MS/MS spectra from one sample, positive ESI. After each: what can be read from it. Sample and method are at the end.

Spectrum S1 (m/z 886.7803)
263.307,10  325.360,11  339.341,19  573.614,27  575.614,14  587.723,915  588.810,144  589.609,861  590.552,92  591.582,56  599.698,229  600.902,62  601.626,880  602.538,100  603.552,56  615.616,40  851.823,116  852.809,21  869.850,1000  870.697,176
Tentative composition C56H104NO6+. Retention time: 1638 s.

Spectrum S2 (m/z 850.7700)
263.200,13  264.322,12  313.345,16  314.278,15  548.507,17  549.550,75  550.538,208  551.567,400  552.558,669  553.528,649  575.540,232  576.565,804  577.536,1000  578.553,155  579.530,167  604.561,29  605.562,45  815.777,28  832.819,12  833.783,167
Tentative composition C53H102NO6+. The selected precursor is its M+2 isotope peak. Retention time: 1658 s.

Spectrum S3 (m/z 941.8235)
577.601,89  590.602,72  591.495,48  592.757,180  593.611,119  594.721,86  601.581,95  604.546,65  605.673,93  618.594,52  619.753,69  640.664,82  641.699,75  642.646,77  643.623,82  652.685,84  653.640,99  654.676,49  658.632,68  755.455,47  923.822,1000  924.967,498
Tentative composition C59H109N2O6+. This ion alone may not settle the call. Retention time: 1655 s.

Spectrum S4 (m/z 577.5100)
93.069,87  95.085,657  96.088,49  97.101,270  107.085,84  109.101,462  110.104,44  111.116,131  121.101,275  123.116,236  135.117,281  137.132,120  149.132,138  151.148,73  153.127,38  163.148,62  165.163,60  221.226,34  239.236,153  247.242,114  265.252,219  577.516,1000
Low-mass fragments fit 165.163 C12H21+, 163.148 C12H19+, 153.127 C10H17O+, 151.148 C11H19+, 149.132 C11H17+, 137.132 C10H17+, 135.117 C10H15+, 123.116 C9H15+, 121.101 C9H13+, 111.116 C8H15+, 109.101 C8H13+, 107.085 C8H11+, 97.101 C7H13+, 95.085 C7H11+, 93.069 C7H9+. Tentative formulas, best first: C32H69N2O6+, score 0.16. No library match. Retention time: 1660 s.

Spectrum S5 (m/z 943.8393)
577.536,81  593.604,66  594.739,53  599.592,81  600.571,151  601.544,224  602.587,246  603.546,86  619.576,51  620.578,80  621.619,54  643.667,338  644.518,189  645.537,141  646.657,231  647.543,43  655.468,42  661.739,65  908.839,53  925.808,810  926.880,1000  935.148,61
Tentative composition C59H111N2O6+. This ion alone may not settle the call. Retention time: 1684 s.

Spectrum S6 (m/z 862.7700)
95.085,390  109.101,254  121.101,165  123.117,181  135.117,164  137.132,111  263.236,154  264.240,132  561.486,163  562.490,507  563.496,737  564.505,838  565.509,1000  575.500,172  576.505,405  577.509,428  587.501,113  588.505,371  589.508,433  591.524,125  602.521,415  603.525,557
Tentative composition C54H102NO6+. The selected precursor is its M+2 isotope peak. Retention time: 1639 s.

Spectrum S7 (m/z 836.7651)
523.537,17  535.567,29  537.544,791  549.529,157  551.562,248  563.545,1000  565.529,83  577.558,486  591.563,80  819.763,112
Tentative composition C52H102NO6+. This scan alone may not settle the call. Retention time: 1664 s.

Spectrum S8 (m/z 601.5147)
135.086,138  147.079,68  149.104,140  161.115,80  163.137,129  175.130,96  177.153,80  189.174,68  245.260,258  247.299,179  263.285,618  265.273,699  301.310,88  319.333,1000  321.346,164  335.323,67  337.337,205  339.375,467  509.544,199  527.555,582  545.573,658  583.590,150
Tentative composition C39H69O4+. This scan alone may not settle the call. Some main peaks are unassigned, so the spectrum may be mixed. Retention time: 1654 s.

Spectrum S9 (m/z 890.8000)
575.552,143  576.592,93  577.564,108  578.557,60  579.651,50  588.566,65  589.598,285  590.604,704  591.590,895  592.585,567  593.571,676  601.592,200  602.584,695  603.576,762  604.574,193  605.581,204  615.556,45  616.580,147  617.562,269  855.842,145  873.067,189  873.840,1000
Tentative composition C56H106NO6+. The selected precursor is its M+2 isotope peak. Retention time: 1672 s.

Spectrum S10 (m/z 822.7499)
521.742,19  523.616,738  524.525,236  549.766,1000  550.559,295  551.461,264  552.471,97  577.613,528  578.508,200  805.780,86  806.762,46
Tentative composition C51H100NO6+. Retention time: 1647 s.

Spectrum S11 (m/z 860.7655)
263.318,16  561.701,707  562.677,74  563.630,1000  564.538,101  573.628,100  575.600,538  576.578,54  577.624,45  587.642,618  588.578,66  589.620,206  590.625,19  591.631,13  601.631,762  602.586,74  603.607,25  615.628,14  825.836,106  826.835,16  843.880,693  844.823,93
Tentative composition C54H102NO6+. Retention time: 1637 s.

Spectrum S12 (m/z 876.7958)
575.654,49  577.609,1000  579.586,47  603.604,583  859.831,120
Composition C55H106NO6+; not identified further. This scan alone may not settle the call. Retention time: 1681 s.

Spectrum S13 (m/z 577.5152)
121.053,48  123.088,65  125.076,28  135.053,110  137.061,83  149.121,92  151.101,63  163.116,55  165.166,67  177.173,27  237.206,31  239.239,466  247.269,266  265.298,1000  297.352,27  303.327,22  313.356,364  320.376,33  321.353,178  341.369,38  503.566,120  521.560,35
Composition C37H69O4+; not identified further. This scan alone may not settle the call. Retention time: 1686 s.

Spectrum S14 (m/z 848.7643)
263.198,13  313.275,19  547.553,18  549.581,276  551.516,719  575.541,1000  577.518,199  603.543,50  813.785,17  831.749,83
Tentative composition C53H102NO6+. Retention time: 1658 s.

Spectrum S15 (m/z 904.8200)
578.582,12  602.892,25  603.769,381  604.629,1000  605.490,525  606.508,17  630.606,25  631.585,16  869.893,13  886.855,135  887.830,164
Tentative composition C57H108NO6+. The selected precursor is its M+2 isotope peak. Retention time: 1677 s.

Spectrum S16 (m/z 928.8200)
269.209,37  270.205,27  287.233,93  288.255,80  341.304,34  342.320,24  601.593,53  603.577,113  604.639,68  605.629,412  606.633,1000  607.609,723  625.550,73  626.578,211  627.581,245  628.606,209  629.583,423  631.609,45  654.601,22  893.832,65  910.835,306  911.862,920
Composition C59H108NO6+; not identified further. The selected precursor is its M+2 isotope peak. Retention time: 1675 s.

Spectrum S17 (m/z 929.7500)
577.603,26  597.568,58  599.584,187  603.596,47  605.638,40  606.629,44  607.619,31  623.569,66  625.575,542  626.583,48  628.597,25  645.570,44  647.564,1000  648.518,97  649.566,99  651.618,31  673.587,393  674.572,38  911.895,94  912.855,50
Composition C59H102NaO6+; not identified further. This scan alone may not settle the call. Retention time: 1646 s.

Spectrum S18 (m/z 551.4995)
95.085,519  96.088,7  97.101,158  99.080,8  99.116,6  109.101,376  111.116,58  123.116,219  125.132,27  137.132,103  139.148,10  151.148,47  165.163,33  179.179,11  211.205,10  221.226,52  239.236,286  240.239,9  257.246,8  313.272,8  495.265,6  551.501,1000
Composition C35H67O4+; not identified further. Likely class: Glycerolipids. Retention time: 1683 s.
Annotated peaks: 551.501 precursor; 239.236 C16H31O+; 221.226 C16H29+; 165.163 C12H21+; 151.148 C11H19+; 137.132 C10H17+; 125.132 C9H17+; 123.116 C9H15+; 111.116 C8H15+; 109.101 C8H13+; 97.101 C7H13+; 95.085 C7H11+

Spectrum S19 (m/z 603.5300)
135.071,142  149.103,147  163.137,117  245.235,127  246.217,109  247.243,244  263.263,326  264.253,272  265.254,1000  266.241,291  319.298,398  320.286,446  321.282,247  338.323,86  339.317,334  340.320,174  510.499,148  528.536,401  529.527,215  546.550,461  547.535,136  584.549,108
Composition C39H71O4+; not identified further. This scan alone may not settle the call. Retention time: 1655 s.

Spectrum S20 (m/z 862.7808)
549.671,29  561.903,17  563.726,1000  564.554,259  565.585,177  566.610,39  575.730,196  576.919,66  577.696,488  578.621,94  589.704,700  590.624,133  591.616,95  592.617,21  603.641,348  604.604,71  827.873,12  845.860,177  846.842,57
Tentative composition C54H104NO6+. Retention time: 1662 s.

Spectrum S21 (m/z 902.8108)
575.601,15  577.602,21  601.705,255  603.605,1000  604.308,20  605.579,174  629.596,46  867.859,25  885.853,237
Tentative composition C57H108NO6+. Retention time: 1681 s.
Annotated peaks: 603.605 C41H79O2+

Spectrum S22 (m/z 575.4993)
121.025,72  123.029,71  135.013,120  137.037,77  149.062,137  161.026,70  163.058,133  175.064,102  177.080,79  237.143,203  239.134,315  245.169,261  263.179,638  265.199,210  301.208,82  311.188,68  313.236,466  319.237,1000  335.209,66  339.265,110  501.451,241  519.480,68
Composition C37H67O4+; not identified further. This scan alone may not settle the call. Retention time: 1653 s.

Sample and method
MS platform: LTQ Velos ETD
Run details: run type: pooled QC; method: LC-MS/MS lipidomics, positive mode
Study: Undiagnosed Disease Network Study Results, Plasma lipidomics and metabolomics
